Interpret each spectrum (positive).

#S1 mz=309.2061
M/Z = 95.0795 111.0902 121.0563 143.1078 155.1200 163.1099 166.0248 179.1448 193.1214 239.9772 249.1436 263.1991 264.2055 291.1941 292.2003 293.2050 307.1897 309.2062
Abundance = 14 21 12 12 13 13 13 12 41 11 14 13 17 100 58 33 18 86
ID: Best ion formula, uncertain: C18H29O4+. Retention time: 309 s.

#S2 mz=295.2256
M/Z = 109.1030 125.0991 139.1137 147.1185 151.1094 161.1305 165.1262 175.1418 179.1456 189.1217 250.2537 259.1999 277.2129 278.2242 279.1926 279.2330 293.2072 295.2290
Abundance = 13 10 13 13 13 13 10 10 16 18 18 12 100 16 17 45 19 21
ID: The ion is C18H31O3+. Retention time: 309 s.

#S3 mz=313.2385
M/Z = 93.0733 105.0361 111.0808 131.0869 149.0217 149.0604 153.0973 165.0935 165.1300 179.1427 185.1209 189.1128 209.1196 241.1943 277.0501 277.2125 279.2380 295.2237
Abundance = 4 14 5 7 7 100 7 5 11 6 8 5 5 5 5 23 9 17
label = - - [C7H11O+] [C10H11+] - [C9H9O2+] - - - [C12H19O+] - [C9H17O4+] - [C18H25+] - - - [C18H31O3+]
ID: C18H33O4+; most likely C18H32O4 as [M+H]+. No structure assigned. This scan alone may not settle the call. Retention time: 311 s.

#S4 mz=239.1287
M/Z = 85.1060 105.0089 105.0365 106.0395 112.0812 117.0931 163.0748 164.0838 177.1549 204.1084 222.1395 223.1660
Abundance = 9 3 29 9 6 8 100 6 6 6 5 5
label = - - - - - - [C10H11O2+] - - - - -
ID: C13H19O4+; most likely C13H18O4 as [M+H]+. No structure assigned. This scan alone may not settle the call. Retention time: 312 s.
Possible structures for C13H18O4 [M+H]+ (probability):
  1-(2-hydroxypropoxy)propan-2-yl benzoate, CC(O)COCC(C)OC(=O)c1ccccc1 (0.17)
  1-(1-hydroxypropan-2-yloxy)propan-2-yl benzoate, CC(CO)OCC(C)OC(=O)c1ccccc1 (0.08)
  2-(2-hydroxypropoxy)propyl benzoate, CC(O)COC(C)COC(=O)c1ccccc1 (0.08)
  3-(3-hydroxypropoxy)propyl benzoate, O=C(OCCCOCCCO)c1ccccc1 (0.05)
  2-(1-hydroxypropan-2-yloxy)propyl benzoate, CC(CO)OC(C)COC(=O)c1ccccc1 (0.04)
  other (0.58)

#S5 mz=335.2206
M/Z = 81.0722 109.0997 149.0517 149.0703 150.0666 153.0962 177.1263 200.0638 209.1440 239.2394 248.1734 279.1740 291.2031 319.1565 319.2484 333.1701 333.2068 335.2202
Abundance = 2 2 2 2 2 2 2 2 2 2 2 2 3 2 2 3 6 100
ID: Best ion formula, uncertain: C20H31O4+. This scan alone may not settle the call. Retention time: 313 s.

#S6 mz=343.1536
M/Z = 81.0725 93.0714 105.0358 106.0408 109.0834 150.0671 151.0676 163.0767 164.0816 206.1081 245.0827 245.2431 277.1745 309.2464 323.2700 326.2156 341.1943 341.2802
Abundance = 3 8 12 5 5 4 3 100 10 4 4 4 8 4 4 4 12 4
label = - [C7H9+] - - - - - [C10H11O2+] - - - - - - - - - -
ID: [M+H]+ of C20H22O5; best candidate, uncertain: Di(propylene glycol) dibenzoate, CC(COCC(C)OC(=O)c1ccccc1)OC(=O)c1ccccc1. Retention time: 316 s.
Possible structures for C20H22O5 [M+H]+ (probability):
  Di(propylene glycol) dibenzoate, CC(COCC(C)OC(=O)c1ccccc1)OC(=O)c1ccccc1 (0.54)
  2-(2-benzoyloxypropoxy)propyl benzoate, CC(COC(=O)c1ccccc1)OCC(C)OC(=O)c1ccccc1 (0.04)
  3-(2-benzoyloxypropoxy)propyl benzoate, CC(COCCCOC(=O)c1ccccc1)OC(=O)c1ccccc1 (0.03)
  other (0.39)

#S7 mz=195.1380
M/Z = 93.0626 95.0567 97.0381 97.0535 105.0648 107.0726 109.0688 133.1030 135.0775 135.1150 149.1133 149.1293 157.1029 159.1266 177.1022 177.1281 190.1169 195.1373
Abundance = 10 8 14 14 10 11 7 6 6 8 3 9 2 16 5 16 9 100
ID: Best ion formula, uncertain: C12H19O2+. Retention time: 316 s.

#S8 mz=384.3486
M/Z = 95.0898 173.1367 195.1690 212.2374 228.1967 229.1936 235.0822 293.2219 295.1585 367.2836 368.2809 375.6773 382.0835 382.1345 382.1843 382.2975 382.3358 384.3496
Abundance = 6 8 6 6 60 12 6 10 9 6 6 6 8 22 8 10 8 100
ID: Best ion formula, uncertain: C23H46NO3+. This scan alone may not settle the call. Retention time: 317 s.

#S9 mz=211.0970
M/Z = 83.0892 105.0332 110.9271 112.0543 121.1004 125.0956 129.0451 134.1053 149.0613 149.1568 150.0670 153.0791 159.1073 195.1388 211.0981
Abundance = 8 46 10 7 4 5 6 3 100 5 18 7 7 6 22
label = - [C7H5O+ benzoyl] - - - [C8H13O+] - - [C9H9O2+] - - - - - [C11H15O4+ (precursor)]
ID: Likely 2-(2-Hydroxyethoxy)ethyl benzoate, O=C(OCCOCCO)c1ccccc1 (C11H14O4, [M+H]+). Retention time: 318 s.
Possible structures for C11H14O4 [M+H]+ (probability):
  2-(2-Hydroxyethoxy)ethyl benzoate, O=C(OCCOCCO)c1ccccc1 (0.73)
  other (0.27)

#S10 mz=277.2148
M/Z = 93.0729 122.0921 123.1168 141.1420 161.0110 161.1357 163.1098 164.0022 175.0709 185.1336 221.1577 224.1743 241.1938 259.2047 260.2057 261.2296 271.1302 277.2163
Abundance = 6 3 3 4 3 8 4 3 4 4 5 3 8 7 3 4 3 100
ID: Best ion formula, uncertain: C18H29O2+. Retention time: 319 s.

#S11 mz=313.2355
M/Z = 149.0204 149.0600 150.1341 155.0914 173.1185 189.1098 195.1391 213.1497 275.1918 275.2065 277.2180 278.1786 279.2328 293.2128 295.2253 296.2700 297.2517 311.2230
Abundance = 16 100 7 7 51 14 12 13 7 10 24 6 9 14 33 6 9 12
label = - [C9H9O2+] - - [C9H17O3+] - [C12H19O2+] [C12H21O3+] - - [C18H29O2+] - - - [C18H31O3+] - - -
ID: Best ion formula, uncertain: C18H33O4+. Retention time: 319 s.

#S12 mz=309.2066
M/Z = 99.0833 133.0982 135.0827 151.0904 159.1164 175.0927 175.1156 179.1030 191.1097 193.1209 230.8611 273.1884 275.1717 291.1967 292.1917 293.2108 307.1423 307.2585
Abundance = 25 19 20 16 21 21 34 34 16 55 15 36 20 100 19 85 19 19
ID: Best ion formula, uncertain: C18H29O4+. Retention time: 320 s.

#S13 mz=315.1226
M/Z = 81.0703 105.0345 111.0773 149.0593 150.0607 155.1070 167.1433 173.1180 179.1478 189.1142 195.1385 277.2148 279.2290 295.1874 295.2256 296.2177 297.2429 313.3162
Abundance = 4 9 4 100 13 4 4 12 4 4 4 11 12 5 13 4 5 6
label = - [C7H5O+] - [C9H9O2+] - - - - - - - - - - - - - -
ID: Best ion formula, uncertain: C18H19O5+. Retention time: 320 s.
Possible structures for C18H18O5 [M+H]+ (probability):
  Diethylene glycol dibenzoate, O=C(OCCOCCOC(=O)c1ccccc1)c1ccccc1 (0.40)
  other (0.60)

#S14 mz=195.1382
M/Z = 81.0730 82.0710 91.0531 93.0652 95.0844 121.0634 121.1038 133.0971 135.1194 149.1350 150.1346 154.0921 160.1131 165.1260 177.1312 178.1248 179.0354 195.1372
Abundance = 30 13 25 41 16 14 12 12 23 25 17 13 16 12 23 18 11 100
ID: Best ion formula, uncertain: C12H19O2+. Retention time: 320 s.

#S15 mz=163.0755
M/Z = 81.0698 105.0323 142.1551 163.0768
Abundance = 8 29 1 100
label = [C6H9+] [C7H5O+] - [C10H11O2+ (precursor)]
ID: C10H11O2+; most likely C10H10O2 as [M+H]+. No structure assigned. Retention time: 321 s.
Possible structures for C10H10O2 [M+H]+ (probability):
  Allyl benzoate, C=CCOC(=O)c1ccccc1 (0.25)
  1-(7-methoxycyclohepta-1,3,4,6-tetraen-1-yl)ethanone, COC1=CC=C=CC=C1C(C)=O (0.15)
  Benzoylacetone, CC(=O)CC(=O)c1ccccc1 (0.11)
  other (0.49)

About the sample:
Organism: Homo sapiens
MS platform: maXis
Sample: material: skin swab; extract: 80% methanol; method: reverse phase C18, positive ESI, maXis II; clinical group: deceased; treatment: decomposition of donor body outdoors
Dataset: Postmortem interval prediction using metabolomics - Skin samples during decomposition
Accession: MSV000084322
